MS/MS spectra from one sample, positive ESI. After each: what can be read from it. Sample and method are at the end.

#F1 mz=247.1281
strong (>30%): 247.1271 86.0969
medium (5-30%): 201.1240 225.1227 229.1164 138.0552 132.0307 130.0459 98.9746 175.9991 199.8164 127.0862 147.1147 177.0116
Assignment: C10H19N2O5+; most likely C10H18N2O5 as [M+H]+. No structure assigned. Eluted at 41 s.

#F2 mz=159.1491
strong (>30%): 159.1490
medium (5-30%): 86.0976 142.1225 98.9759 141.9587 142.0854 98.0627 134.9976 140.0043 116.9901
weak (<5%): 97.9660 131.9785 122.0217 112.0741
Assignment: C8H19N2O+; most likely C8H18N2O as [M+H]+. No structure assigned. Eluted at 40 s.

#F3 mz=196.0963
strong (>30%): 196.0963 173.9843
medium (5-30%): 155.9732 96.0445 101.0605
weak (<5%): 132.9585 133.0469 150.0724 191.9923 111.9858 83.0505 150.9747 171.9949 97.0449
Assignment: Best ion formula, uncertain: C10H14NO3+. This scan alone may not settle the call. Eluted at 50 s.

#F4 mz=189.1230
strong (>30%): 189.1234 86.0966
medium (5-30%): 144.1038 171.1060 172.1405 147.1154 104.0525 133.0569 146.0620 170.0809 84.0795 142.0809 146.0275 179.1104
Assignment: C8H17N2O3+; most likely C8H16N2O3 as [M+H]+. No structure assigned. Eluted at 44 s.

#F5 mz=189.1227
strong (>30%): 86.0965 189.1249
medium (5-30%): 144.1013 142.0879 88.0378 148.1039 143.1133 181.0276 167.0884 166.0047 130.0880 83.0142 182.1104 114.0565
Assignment: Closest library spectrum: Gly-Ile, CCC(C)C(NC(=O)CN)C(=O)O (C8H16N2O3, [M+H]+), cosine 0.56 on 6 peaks; too weak to name it. Candidate ion formulas, none certain: C8H17N2O3+ 0.15. Precursor loses CH3NO to 144.1013. By mass alone: 86.0965 C5H12N+. Eluted at 45 s.

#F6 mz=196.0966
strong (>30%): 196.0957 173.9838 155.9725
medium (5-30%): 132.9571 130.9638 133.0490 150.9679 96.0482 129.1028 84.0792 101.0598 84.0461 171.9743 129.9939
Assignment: Best ion formula, uncertain: C10H14NO3+. This scan alone may not settle the call. Much of the strong signal is not assigned to this ion. Eluted at 38 s.

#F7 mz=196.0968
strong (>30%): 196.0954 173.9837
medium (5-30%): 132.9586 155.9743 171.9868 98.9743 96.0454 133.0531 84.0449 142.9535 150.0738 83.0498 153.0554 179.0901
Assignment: Best ion formula, uncertain: C10H14NO3+. This scan alone may not settle the call. Much of the strong signal is not assigned to this ion. Eluted at 37 s.

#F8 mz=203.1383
strong (>30%): 203.1396 [precursor] 86.0969 [C5H12N+]
medium (5-30%): 130.0498 [C5H8NO3+ loss of C4H11N] 87.1010 155.9737 148.0567 178.9769 173.9766 186.0731 191.9997 168.0552 181.0297 114.0555 [C5H8NO2+ loss of C4H11NO] 119.8636
Assignment: C9H19N2O3+; most likely C9H18N2O3 as [M+H]+. No structure assigned. Eluted at 46 s.
Possible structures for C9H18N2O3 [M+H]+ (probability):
Leu-ala, CC(C)CC(N)C(=O)NC(C)C(=O)O: 22%
something else: 78%

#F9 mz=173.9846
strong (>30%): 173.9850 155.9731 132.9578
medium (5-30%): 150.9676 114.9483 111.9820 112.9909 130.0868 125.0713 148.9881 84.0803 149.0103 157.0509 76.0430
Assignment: Best ion formula, uncertain: C5H4NO4S+. This scan alone may not settle the call. Eluted at 49 s.

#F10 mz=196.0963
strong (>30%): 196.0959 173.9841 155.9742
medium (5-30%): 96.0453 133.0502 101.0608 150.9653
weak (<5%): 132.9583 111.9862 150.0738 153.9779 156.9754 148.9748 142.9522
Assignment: Best ion formula, uncertain: C10H14NO3+. This scan alone may not settle the call. Eluted at 45 s.

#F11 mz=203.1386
strong (>30%): 86.0969 [C5H12N+] 203.1394 [precursor]
medium (5-30%): 130.0493 [C5H8NO3+ loss of C4H11N] 175.1169 155.9716 173.9857 168.0669 148.0588 138.0529 158.0202 156.0638 174.1143 84.0461 116.0468
Assignment: C9H19N2O3+; most likely C9H18N2O3 as [M+H]+. No structure assigned. Eluted at 49 s.

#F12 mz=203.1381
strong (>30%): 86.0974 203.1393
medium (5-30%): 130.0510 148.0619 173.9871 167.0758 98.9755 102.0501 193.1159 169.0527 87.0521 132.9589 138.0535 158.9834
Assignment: C9H19N2O3+; most likely C9H18N2O3 as [M+H]+. No structure assigned. Eluted at 48 s.

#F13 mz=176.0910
strong (>30%): 176.0908 [precursor]
medium (5-30%): 130.0492 [C5H8NO3+ loss of C2H6O] 84.0450 [C4H6NO+ loss of C3H8O3] 130.0868 [C6H12NO2+ loss of CH2O2] 158.0782 133.0336
weak (<5%): 150.9661 102.0538 157.9788 131.0350 134.0122 130.9908 98.9766 109.0350
Assignment: C7H14NO4+; most likely C7H13NO4 as [M+H]+. No structure assigned. This scan alone may not settle the call. Eluted at 38 s.
Possible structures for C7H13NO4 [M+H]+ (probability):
Poly(gamma-ethyl L-glutamate), CCOC(=O)CCC(N)C(=O)O: 34%
something else: 66%

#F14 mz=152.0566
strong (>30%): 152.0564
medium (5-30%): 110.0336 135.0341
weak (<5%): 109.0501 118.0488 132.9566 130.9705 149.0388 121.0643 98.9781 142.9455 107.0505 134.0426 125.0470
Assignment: The ion is C5H6N5O+. Eluted at 42 s.

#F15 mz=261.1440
strong (>30%): 261.1451 [precursor] 86.0967 [C5H12N+] 148.0614
medium (5-30%): 130.0514 [C8H6N2+•] 147.0743 128.0265 171.1112 116.9874 158.9927 243.1346 [C11H19N2O4+ loss of H2O] 118.0839 245.0051 98.9752 215.1308
Assignment: C11H21N2O5+; most likely C11H20N2O5 as [M+H]+. No structure assigned. Eluted at 42 s.

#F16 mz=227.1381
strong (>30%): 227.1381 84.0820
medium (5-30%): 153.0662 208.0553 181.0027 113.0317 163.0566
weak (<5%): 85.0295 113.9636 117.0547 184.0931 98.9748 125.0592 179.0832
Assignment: Best ion formula, uncertain: C11H19N2O3+. Eluted at 42 s.

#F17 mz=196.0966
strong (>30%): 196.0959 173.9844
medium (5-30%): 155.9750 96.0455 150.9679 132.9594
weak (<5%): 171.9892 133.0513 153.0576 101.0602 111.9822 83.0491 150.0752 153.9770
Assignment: Best ion formula, uncertain: C10H14NO3+. This scan alone may not settle the call. Eluted at 48 s.

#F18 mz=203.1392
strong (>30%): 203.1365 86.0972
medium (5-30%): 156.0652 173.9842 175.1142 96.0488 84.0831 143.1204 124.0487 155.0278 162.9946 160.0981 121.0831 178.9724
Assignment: By mass alone: 86.0972 C5H12N+. Eluted at 40 s.

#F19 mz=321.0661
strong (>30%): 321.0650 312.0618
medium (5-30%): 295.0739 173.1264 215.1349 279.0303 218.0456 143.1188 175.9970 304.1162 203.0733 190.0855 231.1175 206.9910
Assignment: No confident match or formula. Eluted at 47 s.

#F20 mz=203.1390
strong (>30%): 86.0970 [C5H12N+] 203.1376 [precursor]
medium (5-30%): 130.0502 [C5H8NO3+ loss of C4H11N] 138.0540 98.9743 165.1167 182.1831 176.0283 186.0763 132.9565 84.0811 [C5H10N+] 110.0219 158.1128 166.1281
Assignment: C9H19N2O3+; most likely C9H18N2O3 as [M+H]+. No structure assigned. Class: Carboxylic acids and derivatives. Eluted at 46 s.

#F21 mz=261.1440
strong (>30%): 86.0973 [C5H12N+] 261.1435 [precursor]
medium (5-30%): 148.0610 [C5H10NO4+] 130.0495 [C5H8NO3+] 147.0772 [C5H11N2O3+] 102.0570 128.0273 118.0862 [C5H12NO2+] 214.0809 87.0936 137.0495 237.0283 245.1125 [C10H17N2O5+ loss of CH4] 160.0236 [C5H6NO5+]
Assignment: [M+H]+ of C11H20N2O5; a weak lead is Isoleucylglutamate, CCC(C)C(N)C(=O)NC(CCC(=O)O)C(=O)O or something close to it. Eluted at 44 s.

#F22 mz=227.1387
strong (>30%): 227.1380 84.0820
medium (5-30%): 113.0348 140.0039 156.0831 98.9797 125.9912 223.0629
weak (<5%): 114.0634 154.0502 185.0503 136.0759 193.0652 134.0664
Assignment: Best ion formula, uncertain: C11H19N2O3+. Eluted at 43 s.

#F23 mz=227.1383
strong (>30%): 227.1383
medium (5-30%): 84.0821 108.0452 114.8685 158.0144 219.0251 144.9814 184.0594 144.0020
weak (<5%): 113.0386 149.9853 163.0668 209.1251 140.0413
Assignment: Best ion formula, uncertain: C11H19N2O3+. This scan alone may not settle the call. Eluted at 44 s.

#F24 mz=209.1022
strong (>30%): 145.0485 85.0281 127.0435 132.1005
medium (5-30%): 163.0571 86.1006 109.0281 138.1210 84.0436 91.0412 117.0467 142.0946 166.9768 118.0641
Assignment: Best ion formula, uncertain: C8H17O6+. Much of the strong signal is not assigned to this ion. Eluted at 39 s.

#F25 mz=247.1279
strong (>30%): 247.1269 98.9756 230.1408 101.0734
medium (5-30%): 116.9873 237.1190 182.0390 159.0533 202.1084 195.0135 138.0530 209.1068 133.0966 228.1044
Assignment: The ion is C10H19N2O5+. This scan alone may not settle the call. Much of the strong signal is not assigned to this ion. Eluted at 44 s.

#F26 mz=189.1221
strong (>30%): 86.0967 [C5H12N+] 189.1239 [precursor]
medium (5-30%): 118.0851 87.0935 143.0738 84.9618 149.0064 171.1135 [C8H15N2O2+ loss of H2O] 172.0575 173.0830 142.1197 88.0370 144.0991 171.0596
Assignment: C8H17N2O3+; most likely C8H16N2O3 as [M+H]+. No structure assigned. Eluted at 43 s.

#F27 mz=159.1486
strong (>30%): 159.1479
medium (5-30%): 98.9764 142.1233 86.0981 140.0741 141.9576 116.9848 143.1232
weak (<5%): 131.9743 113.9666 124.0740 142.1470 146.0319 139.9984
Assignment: C8H19N2O+; most likely C8H18N2O as [M+H]+. No structure assigned. Eluted at 42 s.

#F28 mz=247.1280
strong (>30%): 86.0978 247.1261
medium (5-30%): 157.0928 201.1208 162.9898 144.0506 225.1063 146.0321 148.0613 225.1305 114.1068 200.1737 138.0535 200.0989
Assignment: Unknown. Eluted at 43 s.

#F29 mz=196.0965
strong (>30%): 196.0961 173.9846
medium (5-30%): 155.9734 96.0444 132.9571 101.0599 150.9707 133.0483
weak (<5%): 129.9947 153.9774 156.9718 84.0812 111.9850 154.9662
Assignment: Best ion formula, uncertain: C10H14NO3+. This scan alone may not settle the call. Eluted at 49 s.

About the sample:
Sample origin: Mus musculus
Mass spectrometer: maXis
Sample metadata: time: 6 months; method: reverse phase C18, ESI positive, maXis Impact HD; extract: ethanol-water (9:1); genotype: wild type; antibiotics: none; material: feces; treatment: normal chow diet; strain: C57Bl/6
Study: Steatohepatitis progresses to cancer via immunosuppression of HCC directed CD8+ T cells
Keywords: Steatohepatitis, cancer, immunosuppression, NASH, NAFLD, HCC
